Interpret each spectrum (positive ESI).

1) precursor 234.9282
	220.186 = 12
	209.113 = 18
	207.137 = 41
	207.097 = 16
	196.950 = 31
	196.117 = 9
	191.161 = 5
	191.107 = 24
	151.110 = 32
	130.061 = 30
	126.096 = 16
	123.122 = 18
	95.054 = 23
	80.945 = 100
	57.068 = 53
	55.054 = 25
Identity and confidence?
No confident match or formula. Retention time: 124 s.

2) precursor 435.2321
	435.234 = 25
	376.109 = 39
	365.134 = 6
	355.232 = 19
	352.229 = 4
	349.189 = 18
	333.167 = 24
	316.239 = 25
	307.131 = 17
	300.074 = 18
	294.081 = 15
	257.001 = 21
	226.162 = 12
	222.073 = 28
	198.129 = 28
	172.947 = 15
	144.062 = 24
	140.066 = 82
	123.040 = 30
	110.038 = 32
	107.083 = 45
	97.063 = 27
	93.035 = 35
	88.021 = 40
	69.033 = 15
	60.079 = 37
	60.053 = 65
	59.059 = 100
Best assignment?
Small ions: 60.079 C3H10N+, 59.059 C2H7N2+. Retention time: 124 s.

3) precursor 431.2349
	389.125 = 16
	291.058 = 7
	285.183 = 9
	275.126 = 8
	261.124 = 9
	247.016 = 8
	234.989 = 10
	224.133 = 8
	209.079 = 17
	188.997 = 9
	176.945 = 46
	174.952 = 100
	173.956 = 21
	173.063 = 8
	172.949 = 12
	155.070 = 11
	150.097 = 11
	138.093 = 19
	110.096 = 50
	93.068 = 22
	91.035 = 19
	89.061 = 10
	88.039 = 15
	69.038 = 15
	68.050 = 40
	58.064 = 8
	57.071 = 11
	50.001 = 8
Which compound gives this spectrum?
Small ions: 89.061 C4H9O2+, 88.039 C3H6NO2+, 68.050 C4H6N+, 58.064 C3H8N+, 57.071 C4H9+. Retention time: 129 s.

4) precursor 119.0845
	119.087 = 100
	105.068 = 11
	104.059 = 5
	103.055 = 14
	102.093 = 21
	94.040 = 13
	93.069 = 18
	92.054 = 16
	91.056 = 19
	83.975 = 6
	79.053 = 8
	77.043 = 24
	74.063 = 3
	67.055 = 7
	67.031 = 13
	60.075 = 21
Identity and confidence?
Neutral losses: CH3NO to 74.063. Small ions: 103.055 C8H7+, 67.055 C5H7+. Retention time: 129 s.

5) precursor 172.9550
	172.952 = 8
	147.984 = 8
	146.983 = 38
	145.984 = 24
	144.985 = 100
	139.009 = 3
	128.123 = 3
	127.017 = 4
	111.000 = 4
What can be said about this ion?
Likely inorganic or metal-containing ion. Estimated probability 0.80. Retention time: 132 s.

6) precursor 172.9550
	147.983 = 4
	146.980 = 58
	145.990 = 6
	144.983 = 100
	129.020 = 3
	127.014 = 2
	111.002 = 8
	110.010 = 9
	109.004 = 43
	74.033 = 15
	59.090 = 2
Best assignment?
Likely inorganic or metal-containing ion. Estimated probability 0.80. Retention time: 132 s.

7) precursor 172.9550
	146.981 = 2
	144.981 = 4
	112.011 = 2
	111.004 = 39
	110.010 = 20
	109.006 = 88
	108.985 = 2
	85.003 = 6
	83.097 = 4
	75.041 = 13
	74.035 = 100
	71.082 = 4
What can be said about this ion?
Likely inorganic or metal-containing ion. This scan alone may not settle the call. Estimated probability 0.78. Retention time: 132 s.

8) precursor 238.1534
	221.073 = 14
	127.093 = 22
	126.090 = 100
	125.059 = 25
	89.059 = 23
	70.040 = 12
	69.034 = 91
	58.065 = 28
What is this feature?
Tentative formulas, best first: C12H20N3O2+ (80% of fragment height). The first would be C12H19N3O2 as [M+H]+. Assuming C12H20N3O2+: assigned ions: 126.090 C7H12NO+, 125.059 C7H9O2+, 69.034 C4H5O+, 58.065 C3H8N+. Retention time: 133 s.

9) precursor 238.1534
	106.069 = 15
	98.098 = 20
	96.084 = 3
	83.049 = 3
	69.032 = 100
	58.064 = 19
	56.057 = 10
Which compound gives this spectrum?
Tentative formulas, best first: C12H20N3O2+ (55% of fragment height). Small ions: 58.064 C3H8N+. Retention time: 133 s.

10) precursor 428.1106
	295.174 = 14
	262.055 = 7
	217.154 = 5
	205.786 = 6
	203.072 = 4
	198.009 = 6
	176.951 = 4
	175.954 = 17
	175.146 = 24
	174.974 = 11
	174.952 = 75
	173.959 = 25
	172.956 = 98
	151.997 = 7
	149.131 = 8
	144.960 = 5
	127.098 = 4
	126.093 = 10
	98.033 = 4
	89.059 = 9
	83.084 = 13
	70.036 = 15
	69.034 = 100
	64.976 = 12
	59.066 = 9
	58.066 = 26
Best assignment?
Ion formula probably C19H24Cl2N3O4+. Estimated probability 0.65. Retention time: 133 s.
Peaks:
58.066 C3H8N+
69.034 C4H5O+
83.084 C6H11+
144.960 C6H3Cl2+
149.131 C11H17+
172.956 C7H3Cl2O+
174.952 C4ClN2O4+
175.146 C13H19+
217.154 C10H21N2O3+
262.055 C9H13ClN3O4+

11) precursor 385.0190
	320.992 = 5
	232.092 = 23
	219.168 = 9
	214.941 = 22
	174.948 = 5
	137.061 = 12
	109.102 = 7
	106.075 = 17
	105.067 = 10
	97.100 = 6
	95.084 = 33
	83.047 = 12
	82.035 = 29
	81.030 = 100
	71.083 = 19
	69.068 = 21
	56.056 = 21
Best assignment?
Likely inorganic or metal-containing ion. This scan alone may not settle the call. Estimated probability 0.78. Retention time: 135 s.

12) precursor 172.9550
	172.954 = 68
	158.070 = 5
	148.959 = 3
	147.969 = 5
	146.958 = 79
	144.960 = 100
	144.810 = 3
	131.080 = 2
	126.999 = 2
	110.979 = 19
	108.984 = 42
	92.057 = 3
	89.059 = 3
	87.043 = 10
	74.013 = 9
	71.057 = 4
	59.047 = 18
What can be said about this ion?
Likely inorganic or metal-containing ion. Estimated probability 0.80. Retention time: 135 s.

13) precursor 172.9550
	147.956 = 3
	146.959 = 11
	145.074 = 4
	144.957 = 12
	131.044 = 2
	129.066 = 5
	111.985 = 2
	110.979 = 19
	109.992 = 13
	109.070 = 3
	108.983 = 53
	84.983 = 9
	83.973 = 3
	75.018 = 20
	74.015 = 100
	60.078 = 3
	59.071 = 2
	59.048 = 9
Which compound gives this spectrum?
Likely inorganic or metal-containing ion. This scan alone may not settle the call. Estimated probability 0.78. Retention time: 135 s.

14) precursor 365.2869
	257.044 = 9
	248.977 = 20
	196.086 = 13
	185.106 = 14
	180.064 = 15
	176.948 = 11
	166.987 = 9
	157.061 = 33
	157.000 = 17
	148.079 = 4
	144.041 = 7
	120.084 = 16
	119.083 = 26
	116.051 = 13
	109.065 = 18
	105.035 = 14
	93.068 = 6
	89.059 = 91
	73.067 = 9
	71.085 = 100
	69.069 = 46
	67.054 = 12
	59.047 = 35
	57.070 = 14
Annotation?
Tentatively 3,6,9,12,15-Pentaoxatetracosan-1-ol, CCCCCCCCCOCCOCCOCCOCCOCCO (C19H40O6, [M+H]+). Estimated probability 0.60. Retention time: 135 s.
Candidates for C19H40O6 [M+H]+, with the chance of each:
0.60 3,6,9,12,15-Pentaoxatetracosan-1-ol, CCCCCCCCCOCCOCCOCCOCCOCCO
0.40 other
Peaks:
57.070 C4H9+
67.054 C5H7+
69.069 C5H9+
71.085 C5H11+
89.059 C4H9O2+
93.068 C7H9+
105.035 C7H5O+
109.065 C7H9O+

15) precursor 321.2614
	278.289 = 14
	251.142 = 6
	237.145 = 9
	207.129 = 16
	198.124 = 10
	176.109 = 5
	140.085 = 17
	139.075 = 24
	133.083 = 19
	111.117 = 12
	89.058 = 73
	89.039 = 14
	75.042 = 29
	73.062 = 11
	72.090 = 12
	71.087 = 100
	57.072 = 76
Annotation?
Ion C17H37O5+, likely [M+H]+ of C17H36O5; structure open. Estimated probability 0.81. Retention time: 137 s.
Candidates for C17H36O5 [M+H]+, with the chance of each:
0.46 2-[2-[2-(2-nonoxyethoxy)ethoxy]ethoxy]ethanol, CCCCCCCCCOCCOCCOCCOCCO
0.03 1-decoxy-3-[2-(2-hydroxyethoxy)ethoxy]propan-2-ol, CCCCCCCCCCOCC(O)COCCOCCO
0.51 other
Peaks:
71.087 C5H11+
75.042 C3H7O2+
89.039 C7H5+
111.117 C8H15+
139.075 C8H11O2+

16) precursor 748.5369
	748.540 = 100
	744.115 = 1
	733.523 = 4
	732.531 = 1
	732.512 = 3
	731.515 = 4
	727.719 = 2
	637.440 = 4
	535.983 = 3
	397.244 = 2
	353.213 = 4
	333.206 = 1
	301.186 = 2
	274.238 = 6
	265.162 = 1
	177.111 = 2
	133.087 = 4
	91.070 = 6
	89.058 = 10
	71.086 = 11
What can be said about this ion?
Ion formula probably C36H78NO14+. This scan alone may not settle the call. Estimated probability 0.74. Retention time: 138 s.
Peaks:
71.086 C5H11+
89.058 C4H9O2+
133.087 C6H13O3+
177.111 C8H17O4+
265.162 C12H25O6+
274.238 C15H32NO3+
333.206 C20H29O4+
397.244 C18H37O9+
731.515 C36H75O14+
732.512 C35H74NO14+
748.540 C36H78NO14+ (precursor)

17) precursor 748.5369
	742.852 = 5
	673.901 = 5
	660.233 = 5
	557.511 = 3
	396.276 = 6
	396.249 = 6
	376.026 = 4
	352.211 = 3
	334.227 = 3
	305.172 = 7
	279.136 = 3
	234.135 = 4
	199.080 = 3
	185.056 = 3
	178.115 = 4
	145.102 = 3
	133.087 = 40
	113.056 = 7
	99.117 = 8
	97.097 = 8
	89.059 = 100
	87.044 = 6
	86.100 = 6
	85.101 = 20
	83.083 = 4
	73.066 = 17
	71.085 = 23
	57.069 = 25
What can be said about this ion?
[M+NH4]+ of C36H74O14; a weak lead is CCCCCCCCCCOCCOCCOCCOCCOCCOCCOCCOCCOCCOCCOCCOCCOCCO or something close to it. Class: Organooxygen compounds. Estimated probability 0.57. Retention time: 138 s.
Candidates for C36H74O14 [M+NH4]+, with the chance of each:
0.57 CCCCCCCCCCOCCOCCOCCOCCOCCOCCOCCOCCOCCOCCOCCOCCOCCO
0.43 other
Peaks:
57.069 C4H9+
71.085 C5H11+
85.101 C6H13+
87.044 C4H7O2+
89.059 C4H9O2+
99.117 C7H15+
133.087 C6H13O3+
305.172 C18H25O4+
396.276 C22H38NO5+

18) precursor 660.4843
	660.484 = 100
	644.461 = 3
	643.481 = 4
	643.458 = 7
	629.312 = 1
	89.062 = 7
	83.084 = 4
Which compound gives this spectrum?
Ion formula probably C32H70NO12+. This scan alone may not settle the call. Estimated probability 0.75. Retention time: 140 s.
Peaks:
83.084 C6H11+
643.458 C32H67O12+
660.484 C32H70NO12+ (precursor)

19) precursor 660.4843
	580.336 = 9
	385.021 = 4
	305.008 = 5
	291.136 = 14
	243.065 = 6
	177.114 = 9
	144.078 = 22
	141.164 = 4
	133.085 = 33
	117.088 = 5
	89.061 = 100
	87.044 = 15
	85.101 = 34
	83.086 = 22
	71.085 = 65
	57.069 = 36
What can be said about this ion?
[M+NH4]+ of C32H66O12; a weak lead is CCCCCCCCCCOCCOCCOCCOCCOCCOCCOCCOCCOCCOCCOCCO or something close to it. Class: Organooxygen compounds. Estimated probability 0.59. Retention time: 140 s.
Candidates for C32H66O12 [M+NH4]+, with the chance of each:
0.59 CCCCCCCCCCOCCOCCOCCOCCOCCOCCOCCOCCOCCOCCOCCO
0.41 other
Peaks:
57.069 C4H9+
71.085 C5H11+
83.086 C6H11+
85.101 C6H13+
87.044 C4H7O2+
89.061 C4H9O2+
133.085 C6H13O3+

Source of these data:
Organism or sample type: Antarctic bacteria
MS platform: Agilent QTOF
Sample: treatment: sodium nitroprusside (SNP)
Study: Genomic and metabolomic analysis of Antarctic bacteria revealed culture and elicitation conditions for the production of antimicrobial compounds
Tags: Metabolome, Antarctic, Bacteria
